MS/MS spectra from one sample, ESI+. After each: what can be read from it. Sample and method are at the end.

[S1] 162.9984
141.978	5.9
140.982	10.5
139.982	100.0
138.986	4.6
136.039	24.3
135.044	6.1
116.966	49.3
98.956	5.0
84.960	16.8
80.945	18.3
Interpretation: Reads as inorganic or metal-containing ion. Estimated probability 0.80. RT 54 s.

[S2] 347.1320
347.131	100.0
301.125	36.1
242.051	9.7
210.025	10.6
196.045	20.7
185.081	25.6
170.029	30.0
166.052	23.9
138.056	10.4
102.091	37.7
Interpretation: The ion is C13H24NaO9+. This scan alone may not settle the call. RT 60 s.

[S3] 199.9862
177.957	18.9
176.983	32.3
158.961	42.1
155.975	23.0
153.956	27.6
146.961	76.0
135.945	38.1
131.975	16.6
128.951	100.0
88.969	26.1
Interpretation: Reads as inorganic or metal-containing ion. Estimated probability 0.80. RT 59 s.

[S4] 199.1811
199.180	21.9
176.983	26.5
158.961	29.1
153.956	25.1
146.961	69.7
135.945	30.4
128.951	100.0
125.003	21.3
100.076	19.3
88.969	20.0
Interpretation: Best ion formula, uncertain: C11H23N2O+. The call may need more than this one scan. Much of the strong signal is not assigned to this ion. RT 61 s.

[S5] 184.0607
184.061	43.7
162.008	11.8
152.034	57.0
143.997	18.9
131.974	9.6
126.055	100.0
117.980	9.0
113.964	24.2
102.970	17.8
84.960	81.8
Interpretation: Likely formula C8H9NO4 ([M+H]+, ion C8H10NO4+). Estimated probability 0.87. RT 62 s.
Peak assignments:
m/z 184.061 C8H10NO4+ precursor
m/z 152.034 C7H6NO3+ (loss of CH4O)
m/z 126.055 C6H8NO2+ (loss of C2H2O2)

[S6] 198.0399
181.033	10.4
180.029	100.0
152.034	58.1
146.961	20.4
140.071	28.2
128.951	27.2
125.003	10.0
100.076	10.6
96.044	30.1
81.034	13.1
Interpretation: Likely formula C8H7NO5 ([M+H]+, ion C8H8NO5+). Estimated probability 0.86. RT 56 s.
Peak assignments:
m/z 180.029 C8H6NO4+ (loss of H2O)
m/z 152.034 C7H6NO3+ (loss of CH2O2)
m/z 96.044 C5H6NO+ (loss of C3H2O4)
m/z 81.034 C5H5O+ (loss of C3H3NO4)

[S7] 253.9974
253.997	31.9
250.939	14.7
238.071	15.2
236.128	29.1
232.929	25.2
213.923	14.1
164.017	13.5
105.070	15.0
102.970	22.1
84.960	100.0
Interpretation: Reads as metal adduct ion. This scan alone may not settle the call. Estimated probability 0.84. RT 54 s.

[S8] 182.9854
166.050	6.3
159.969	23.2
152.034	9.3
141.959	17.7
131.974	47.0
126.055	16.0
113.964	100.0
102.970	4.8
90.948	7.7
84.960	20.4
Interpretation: Reads as inorganic or metal-containing ion. Estimated probability 0.80. RT 57 s.

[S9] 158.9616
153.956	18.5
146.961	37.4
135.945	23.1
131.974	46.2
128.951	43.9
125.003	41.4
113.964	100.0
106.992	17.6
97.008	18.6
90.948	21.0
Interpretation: Reads as inorganic or metal-containing ion. Estimated probability 0.80. RT 61 s.

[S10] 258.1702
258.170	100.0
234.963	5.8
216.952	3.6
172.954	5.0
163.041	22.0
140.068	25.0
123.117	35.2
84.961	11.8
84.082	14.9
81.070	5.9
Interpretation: The ion is C13H24NO4+. This scan alone may not settle the call. RT 59 s.

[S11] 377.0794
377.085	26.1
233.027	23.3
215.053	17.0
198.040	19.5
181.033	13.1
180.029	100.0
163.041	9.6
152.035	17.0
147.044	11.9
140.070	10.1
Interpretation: Formula: undetermined. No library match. RT 60 s.

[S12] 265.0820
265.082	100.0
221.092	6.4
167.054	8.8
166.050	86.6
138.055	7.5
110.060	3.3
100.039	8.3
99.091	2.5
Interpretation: Likely formula C12H12N2O5 ([M+H]+, ion C12H13N2O5+). Estimated probability 0.84. RT 58 s.
Peak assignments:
m/z 265.082 C12H13N2O5+ precursor
m/z 221.092 C11H13N2O3+ (loss of CO2)
m/z 166.050 C8H8NO3+ (loss of C4H5NO2)
m/z 138.055 C7H8NO2+ (loss of C5H5NO3)
m/z 100.039 C4H6NO2+ (loss of C8H7NO3)

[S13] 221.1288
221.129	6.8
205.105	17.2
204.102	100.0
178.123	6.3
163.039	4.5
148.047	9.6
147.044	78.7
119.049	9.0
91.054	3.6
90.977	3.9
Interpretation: [M+H]+ of C12H16N2O2; best candidate, uncertain: N-(3-aminopropyl)-3-(4-hydroxyphenyl)prop-2-enimidic acid, NCCCNC(=O)C=Cc1ccc(O)cc1. Estimated probability 0.68. RT 62 s.
Ranked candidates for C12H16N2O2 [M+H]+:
N-(3-aminopropyl)-3-(4-hydroxyphenyl)prop-2-enimidic acid, NCCCNC(=O)C=Cc1ccc(O)cc1: 0.68
something else: 0.32
Peak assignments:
m/z 221.129 C12H17N2O2+ precursor
m/z 204.102 C12H14NO2+ (loss of NH3)
m/z 178.123 C11H16NO+ (loss of HNCO)
m/z 147.044 C9H7O2+ (loss of C3H10N2)
m/z 119.049 C8H7O+ (loss of C4H10N2O)

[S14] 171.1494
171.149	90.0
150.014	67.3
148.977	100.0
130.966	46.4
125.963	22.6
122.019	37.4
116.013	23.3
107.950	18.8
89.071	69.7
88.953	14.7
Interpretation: Best ion formula, uncertain: C9H19N2O+. This scan alone may not settle the call. Much of the strong signal is not assigned to this ion. RT 53 s.

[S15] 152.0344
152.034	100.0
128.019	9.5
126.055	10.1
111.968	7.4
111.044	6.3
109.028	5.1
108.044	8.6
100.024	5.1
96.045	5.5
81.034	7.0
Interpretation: The ion is C7H6NO3+. RT 55 s.

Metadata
Sample origin: Zea mays
Acquired on: Q-Exactive
Preparation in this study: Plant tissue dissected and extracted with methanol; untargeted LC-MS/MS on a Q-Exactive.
Material: corn plant tissue
Extract: methanol
Treatment: untreated control
Dataset: Corn-Bacillus Interaction V
Tags: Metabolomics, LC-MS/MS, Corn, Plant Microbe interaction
